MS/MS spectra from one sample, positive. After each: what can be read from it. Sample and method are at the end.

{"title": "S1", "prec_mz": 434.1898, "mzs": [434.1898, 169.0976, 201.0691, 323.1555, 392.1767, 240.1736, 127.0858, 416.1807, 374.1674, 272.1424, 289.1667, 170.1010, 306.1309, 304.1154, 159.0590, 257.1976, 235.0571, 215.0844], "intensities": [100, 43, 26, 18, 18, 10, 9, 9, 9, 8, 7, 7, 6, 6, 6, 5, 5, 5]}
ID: Neutral losses: H2O to 416.1807. C17H32N5O4S2+; most likely C17H31N5O4S2 as [M+H]+. No structure assigned. This scan alone may not settle the call. (p = 0.78). Retention time: 1.8 min.

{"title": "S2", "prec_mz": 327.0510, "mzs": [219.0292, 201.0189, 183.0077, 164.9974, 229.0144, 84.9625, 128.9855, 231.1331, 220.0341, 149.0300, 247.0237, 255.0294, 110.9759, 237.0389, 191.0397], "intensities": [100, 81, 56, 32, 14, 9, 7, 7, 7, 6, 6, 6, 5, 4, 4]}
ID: Neutral losses: C6H10O5 to 164.9974. Candidate ion formulas, none certain: C9H17N2O7P2+ 0.10. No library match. Retention time: 1.9 min.

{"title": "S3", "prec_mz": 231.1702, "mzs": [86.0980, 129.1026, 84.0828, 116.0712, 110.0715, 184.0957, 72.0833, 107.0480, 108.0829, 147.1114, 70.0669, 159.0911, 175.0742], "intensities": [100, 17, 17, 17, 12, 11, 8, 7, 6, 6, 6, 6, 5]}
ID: The ion is C11H23N2O3+. This scan alone may not settle the call. Some main peaks are unassigned, so the spectrum may be mixed. Retention time: 3.0 min.

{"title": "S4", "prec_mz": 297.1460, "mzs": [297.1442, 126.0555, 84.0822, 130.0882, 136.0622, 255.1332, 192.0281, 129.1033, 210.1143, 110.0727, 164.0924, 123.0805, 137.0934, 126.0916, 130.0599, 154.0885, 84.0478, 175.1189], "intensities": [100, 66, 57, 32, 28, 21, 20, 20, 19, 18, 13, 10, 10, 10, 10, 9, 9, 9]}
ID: The ion is C14H21N2O5+. This scan alone may not settle the call. Retention time: 3.1 min.

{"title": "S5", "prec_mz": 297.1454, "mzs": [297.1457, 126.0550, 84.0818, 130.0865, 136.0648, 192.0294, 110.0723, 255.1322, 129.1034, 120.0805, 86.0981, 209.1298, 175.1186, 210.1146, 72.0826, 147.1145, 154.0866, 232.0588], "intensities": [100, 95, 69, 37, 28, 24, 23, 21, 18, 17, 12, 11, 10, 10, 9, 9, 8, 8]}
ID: Ion formula probably C14H21N2O5+. (p = 0.65). Retention time: 3.1 min.
Candidates for C14H20N2O5 [M+H]+, with the chance of each: CC(=O)NC(CCCCn1cc(O)c(=O)cc1C)C(=O)O (in silico), p=0.12 | CC(=O)NC(CCCCn1ccc(=O)c(O)c1C)C(=O)O (in silico), p=0.03 | something else, p=0.85

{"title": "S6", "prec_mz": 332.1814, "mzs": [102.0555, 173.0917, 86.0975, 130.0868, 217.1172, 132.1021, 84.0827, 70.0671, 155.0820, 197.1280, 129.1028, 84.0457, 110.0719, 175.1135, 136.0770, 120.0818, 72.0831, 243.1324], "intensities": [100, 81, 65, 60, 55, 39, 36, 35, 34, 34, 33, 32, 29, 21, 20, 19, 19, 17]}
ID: Neutral losses: C8H13NO5 to 129.1028. C14H26N3O6+; most likely C14H25N3O6 as [M+H]+. No structure assigned. (p = 0.82). Retention time: 3.3 min.

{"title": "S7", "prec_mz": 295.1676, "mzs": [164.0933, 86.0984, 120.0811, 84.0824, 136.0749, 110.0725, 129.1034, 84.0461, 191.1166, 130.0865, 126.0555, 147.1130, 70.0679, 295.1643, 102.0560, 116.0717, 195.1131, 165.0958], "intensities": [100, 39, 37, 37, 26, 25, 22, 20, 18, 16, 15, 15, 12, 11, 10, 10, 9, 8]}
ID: Low-mass fragments fit 164.0933 C7H10N5+, 130.0865 C6H12NO2+, 120.0811 C8H10N+. Often a marker: 120.0811 (phenylalanine immonium); isomers are possible. No confident formula. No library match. Retention time: 3.3 min.

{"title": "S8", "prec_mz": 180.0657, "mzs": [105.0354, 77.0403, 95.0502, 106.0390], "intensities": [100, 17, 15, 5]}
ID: The ion is C9H10NO3+. This scan alone may not settle the call. Some main peaks are unassigned, so the spectrum may be mixed. Retention time: 3.3 min.

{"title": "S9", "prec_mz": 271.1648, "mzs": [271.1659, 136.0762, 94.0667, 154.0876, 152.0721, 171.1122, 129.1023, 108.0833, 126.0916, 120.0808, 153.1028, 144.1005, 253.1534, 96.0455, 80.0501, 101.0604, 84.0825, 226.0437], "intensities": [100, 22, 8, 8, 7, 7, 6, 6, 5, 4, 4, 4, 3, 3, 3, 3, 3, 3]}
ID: C13H23N2O4+; most likely C13H22N2O4 as [M+H]+. No structure assigned. This scan alone may not settle the call. (p = 0.73). Retention time: 3.4 min.

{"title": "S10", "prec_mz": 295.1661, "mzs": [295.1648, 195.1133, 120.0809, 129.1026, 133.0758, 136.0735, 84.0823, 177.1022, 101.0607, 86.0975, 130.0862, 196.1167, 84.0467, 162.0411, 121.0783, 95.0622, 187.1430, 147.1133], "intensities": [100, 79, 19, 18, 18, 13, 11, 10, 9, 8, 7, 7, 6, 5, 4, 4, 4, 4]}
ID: [M+H]+ of C15H22N2O4; probably H-Tyr-Leu-OH, CC(C)CC(NC(=O)C(N)Cc1ccc(O)cc1)C(=O)O or a near isomer. This scan alone may not settle the call. (p = 0.70). Retention time: 3.4 min.
Candidates for C15H22N2O4 [M+H]+, with the chance of each: H-Tyr-Leu-OH, CC(C)CC(NC(=O)C(N)Cc1ccc(O)cc1)C(=O)O, p=0.07 | H-Tyr-Ile-OH, CCC(C)C(NC(=O)C(N)Cc1ccc(O)cc1)C(=O)O, p=0.05 | H-Leu-Tyr-OH, CC(C)CC(N)C(=O)NC(Cc1ccc(O)cc1)C(=O)O, p=0.03 | something else, p=0.85

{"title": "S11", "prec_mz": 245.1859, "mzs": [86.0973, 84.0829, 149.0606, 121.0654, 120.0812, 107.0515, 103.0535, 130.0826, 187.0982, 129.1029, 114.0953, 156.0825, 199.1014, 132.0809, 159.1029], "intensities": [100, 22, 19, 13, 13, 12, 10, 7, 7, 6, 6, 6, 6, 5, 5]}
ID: C12H25N2O3+; most likely C12H24N2O3 as [M+H]+. No structure assigned. Class: Carboxylic acids and derivatives. This scan alone may not settle the call. (p = 0.76). Retention time: 3.5 min.

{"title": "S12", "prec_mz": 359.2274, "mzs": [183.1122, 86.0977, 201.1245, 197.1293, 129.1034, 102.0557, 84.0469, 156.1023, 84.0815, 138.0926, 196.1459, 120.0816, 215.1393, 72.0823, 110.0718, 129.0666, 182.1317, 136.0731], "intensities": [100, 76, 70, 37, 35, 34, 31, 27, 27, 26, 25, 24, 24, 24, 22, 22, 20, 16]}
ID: C16H31N4O5+; most likely C16H30N4O5 as [M+H]+. No structure assigned. (p = 0.73). Retention time: 3.5 min.

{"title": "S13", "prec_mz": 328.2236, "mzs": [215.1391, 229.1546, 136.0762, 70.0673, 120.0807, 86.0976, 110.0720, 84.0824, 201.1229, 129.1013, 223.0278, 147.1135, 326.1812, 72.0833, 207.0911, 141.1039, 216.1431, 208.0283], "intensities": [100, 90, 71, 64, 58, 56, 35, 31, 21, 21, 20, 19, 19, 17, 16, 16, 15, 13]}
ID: Tentatively Ile-Pro-Val, CCC(C)C(N)C(=O)N1CCCC1C(=O)NC(C(=O)O)C(C)C or a related isomer (C16H29N3O4, [M+H]+). This scan alone may not settle the call. (p = 0.52). Retention time: 3.6 min.
Candidates for C16H29N3O4 [M+H]+, with the chance of each: Leu-Pro-Val, CC(C)CC(N)C(=O)N1CCCC1C(=O)NC(C(=O)O)C(C)C, p=0.25 | Ile-Pro-Val, CCC(C)C(N)C(=O)N1CCCC1C(=O)NC(C(=O)O)C(C)C, p=0.20 | something else, p=0.55

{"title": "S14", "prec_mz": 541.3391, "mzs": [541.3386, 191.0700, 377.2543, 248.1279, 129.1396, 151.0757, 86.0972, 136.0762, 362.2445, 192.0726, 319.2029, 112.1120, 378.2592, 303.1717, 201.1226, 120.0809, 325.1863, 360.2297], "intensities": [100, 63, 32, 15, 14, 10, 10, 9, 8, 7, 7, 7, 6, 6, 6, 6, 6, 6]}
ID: C30H45N4O5+; most likely C30H44N4O5 as [M+H]+. No structure assigned. (p = 0.71). Retention time: 3.6 min.

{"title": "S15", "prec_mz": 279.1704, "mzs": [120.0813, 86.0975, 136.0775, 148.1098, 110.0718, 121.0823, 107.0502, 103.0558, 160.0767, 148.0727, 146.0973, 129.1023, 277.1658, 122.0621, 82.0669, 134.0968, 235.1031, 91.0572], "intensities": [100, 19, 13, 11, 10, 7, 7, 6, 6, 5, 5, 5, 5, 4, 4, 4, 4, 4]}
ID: Tentatively 2-[[(2S)-2-amino-3-phenylpropanoyl]amino]hexanoic acid, CCCCC(NC(=O)C(N)Cc1ccccc1)C(=O)O or a related isomer (C15H22N2O3, [M+H]+). This scan alone may not settle the call. (p = 0.52). Retention time: 3.7 min.

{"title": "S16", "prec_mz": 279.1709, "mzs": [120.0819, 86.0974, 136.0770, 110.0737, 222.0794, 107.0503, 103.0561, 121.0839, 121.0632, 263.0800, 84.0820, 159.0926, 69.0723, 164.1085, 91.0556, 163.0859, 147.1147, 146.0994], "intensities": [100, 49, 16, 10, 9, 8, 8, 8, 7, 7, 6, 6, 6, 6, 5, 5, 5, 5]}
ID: Tentatively 2-[[(2S)-2-amino-3-phenylpropanoyl]amino]hexanoic acid, CCCCC(NC(=O)C(N)Cc1ccccc1)C(=O)O or a related isomer (C15H22N2O3, [M+H]+). This scan alone may not settle the call. (p = 0.52). Retention time: 3.7 min.

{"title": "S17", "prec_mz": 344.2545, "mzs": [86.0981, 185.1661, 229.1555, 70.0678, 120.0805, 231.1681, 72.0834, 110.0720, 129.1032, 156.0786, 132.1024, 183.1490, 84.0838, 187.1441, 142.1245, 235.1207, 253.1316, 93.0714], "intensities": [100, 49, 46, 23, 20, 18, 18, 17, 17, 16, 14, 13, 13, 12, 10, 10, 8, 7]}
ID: C17H34N3O4+; most likely C17H33N3O4 as [M+H]+. No structure assigned. (p = 0.93). Retention time: 3.9 min.

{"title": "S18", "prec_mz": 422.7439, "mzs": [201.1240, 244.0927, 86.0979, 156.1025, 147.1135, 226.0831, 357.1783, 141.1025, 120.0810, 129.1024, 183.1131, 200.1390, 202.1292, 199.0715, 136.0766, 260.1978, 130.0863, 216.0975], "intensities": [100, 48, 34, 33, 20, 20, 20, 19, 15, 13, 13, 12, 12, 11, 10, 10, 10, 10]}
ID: Low-mass fragments fit 156.1025 C8H14NO2+, 147.1135 C6H15N2O2+, 141.1025 C7H13N2O+. No confident formula. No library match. Retention time: 4.0 min.

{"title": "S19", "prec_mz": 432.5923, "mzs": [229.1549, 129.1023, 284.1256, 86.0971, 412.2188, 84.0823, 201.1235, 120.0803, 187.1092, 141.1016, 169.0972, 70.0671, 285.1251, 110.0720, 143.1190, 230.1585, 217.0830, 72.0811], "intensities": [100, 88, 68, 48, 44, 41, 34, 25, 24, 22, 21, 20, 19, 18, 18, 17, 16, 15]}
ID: Low-mass fragments fit 129.1023 C6H13N2O+, 86.0971 C5H12N+, 72.0811 C4H10N+. Often a marker: 86.0971 (leucine or isoleucine immonium); isomers are possible. No confident formula. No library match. Retention time: 4.0 min.

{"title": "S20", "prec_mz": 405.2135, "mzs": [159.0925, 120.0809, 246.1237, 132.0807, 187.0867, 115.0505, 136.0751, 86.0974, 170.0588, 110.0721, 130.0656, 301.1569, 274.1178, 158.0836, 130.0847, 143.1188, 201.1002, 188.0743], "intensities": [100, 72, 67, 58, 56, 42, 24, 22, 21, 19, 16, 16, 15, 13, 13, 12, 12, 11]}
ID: Tentatively CCC(C)C(NC(=O)C(Cc1c[nH]c2ccccc12)NC(=O)C(N)CO)C(=O)O or a related isomer (C20H28N4O5, [M+H]+). (p = 0.52). Retention time: 4.1 min.
Candidates for C20H28N4O5 [M+H]+, with the chance of each: CCC(C)C(NC(=O)C(Cc1c[nH]c2ccccc12)NC(=O)C(N)CO)C(=O)O, p=0.18 | CC(C)CC(NC(=O)C(Cc1c[nH]c2ccccc12)NC(=O)C(N)CO)C(=O)O, p=0.10 | something else, p=0.72

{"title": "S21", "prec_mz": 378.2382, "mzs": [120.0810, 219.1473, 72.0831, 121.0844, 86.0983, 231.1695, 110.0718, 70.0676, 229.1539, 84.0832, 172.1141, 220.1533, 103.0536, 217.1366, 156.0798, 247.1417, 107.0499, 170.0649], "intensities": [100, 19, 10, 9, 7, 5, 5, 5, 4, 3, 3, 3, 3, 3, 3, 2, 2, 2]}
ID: Tentatively Val-Ile-Phe, CCC(C)C(NC(=O)C(N)C(C)C)C(=O)NC(Cc1ccccc1)C(=O)O or a related isomer (C20H31N3O4, [M+H]+). This scan alone may not settle the call. (p = 0.52). Retention time: 4.2 min.
Candidates for C20H31N3O4 [M+H]+, with the chance of each: Val-Leu-Phe, CC(C)CC(NC(=O)C(N)C(C)C)C(=O)NC(Cc1ccccc1)C(=O)O, p=0.17 | Val-Ile-Phe, CCC(C)C(NC(=O)C(N)C(C)C)C(=O)NC(Cc1ccccc1)C(=O)O, p=0.07 | something else, p=0.76

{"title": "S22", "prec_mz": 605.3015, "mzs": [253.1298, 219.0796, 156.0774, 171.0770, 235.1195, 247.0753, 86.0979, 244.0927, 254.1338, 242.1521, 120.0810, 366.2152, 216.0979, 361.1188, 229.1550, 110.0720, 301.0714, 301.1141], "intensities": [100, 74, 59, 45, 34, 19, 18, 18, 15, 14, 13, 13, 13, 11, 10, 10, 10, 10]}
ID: Low-mass fragments fit 171.0770 C7H11N2O3+, 156.0774 C6H10N3O2+, 120.0810 C8H10N+. No confident formula. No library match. Retention time: 4.2 min.

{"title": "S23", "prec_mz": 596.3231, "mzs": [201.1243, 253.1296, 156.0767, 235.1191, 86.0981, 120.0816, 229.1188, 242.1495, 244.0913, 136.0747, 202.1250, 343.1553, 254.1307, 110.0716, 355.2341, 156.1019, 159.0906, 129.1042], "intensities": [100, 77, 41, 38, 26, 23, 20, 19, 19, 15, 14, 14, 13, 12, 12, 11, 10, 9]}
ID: Low-mass fragments fit 156.0767 C6H10N3O2+, 120.0816 C8H10N+, 110.0716 C5H8N3+. Often a marker: 120.0816 (phenylalanine immonium); isomers are possible. No confident formula. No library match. Retention time: 4.3 min.

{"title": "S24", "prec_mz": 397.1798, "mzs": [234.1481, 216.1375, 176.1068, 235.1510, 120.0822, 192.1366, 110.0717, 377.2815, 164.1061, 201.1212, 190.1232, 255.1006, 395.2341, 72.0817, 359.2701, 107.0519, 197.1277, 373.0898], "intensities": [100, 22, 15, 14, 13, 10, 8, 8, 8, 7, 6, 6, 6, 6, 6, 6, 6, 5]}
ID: Ion formula probably C19H29N2O5S+. This scan alone may not settle the call. Retention time: 4.3 min.

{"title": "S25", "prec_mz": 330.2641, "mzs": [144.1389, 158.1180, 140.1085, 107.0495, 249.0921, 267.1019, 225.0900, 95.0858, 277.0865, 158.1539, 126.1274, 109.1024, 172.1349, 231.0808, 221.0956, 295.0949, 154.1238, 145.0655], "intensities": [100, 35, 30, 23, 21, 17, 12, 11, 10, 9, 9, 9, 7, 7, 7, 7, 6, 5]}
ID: C18H36NO4+; most likely C18H35NO4 as [M+H]+. No structure assigned. (p = 0.77). Retention time: 4.4 min.

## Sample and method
Sample origin: Mus musculus
Instrument: maXis
Study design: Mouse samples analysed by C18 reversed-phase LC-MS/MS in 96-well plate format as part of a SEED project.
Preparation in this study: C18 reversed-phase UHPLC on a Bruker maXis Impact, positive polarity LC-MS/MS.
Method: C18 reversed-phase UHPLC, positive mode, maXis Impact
Study: SEED - select analysis files
